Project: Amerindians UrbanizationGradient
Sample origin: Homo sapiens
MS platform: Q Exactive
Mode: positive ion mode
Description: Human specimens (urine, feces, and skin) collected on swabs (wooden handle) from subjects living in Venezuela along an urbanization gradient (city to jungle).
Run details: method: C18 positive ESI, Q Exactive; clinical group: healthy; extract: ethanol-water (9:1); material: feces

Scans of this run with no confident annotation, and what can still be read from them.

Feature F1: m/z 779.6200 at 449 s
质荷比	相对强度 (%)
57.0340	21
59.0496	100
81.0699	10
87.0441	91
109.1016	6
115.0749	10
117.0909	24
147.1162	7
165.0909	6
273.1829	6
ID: Small ions: 147.1162 C11H15+, 109.1016 C8H13+, 87.0441 C4H7O2+, 81.0699 C6H9+, 59.0496 C3H7O+, 57.0340 C3H5O+.

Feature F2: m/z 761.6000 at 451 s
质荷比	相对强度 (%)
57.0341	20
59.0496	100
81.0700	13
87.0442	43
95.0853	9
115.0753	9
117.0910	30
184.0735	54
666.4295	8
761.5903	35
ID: Small ions: 95.0853 C7H11+, 87.0442 C4H7O2+, 81.0700 C6H9+, 59.0496 C3H7O+, 57.0341 C3H5O+.

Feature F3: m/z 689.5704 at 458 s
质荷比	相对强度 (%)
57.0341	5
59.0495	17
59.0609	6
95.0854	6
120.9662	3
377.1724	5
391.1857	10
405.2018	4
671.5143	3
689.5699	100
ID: Best ion formula, uncertain: C41H78NaO6+. A better scan would help confirm this.

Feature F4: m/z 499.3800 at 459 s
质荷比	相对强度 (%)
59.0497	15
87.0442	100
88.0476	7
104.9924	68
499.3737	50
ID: Small ions: 87.0442 C4H7O2+, 59.0497 C3H7O+.

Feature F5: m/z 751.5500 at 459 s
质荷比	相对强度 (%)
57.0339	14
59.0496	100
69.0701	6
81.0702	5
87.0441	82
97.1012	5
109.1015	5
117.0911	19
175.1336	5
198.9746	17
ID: Small ions: 97.1012 C7H13+, 87.0441 C4H7O2+, 81.0702 C6H9+, 69.0701 C5H9+, 59.0496 C3H7O+, 57.0339 C3H5O+.

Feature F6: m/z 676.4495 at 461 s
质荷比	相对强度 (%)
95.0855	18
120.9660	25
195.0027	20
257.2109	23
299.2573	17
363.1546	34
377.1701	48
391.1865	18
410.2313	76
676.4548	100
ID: Small ions: 95.0855 C7H11+.

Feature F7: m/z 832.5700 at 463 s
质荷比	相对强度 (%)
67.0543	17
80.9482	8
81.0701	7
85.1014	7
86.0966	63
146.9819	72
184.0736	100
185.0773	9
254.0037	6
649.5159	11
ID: Small ions: 86.0966 C5H12N+, 85.1014 C6H13+, 81.0701 C6H9+, 67.0543 C5H7+.

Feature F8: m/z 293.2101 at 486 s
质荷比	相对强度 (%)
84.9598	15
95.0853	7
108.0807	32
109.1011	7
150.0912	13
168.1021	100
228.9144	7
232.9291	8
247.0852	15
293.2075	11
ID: Small ions: 109.1011 C8H13+, 95.0853 C7H11+.

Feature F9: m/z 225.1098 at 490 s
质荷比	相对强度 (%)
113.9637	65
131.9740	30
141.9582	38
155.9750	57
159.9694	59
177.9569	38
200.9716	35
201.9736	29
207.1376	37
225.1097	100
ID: Best ion formula, uncertain: C10H18NaO4+. Another ion of the same compound would help confirm this. Much of the strong signal is not assigned to this ion.
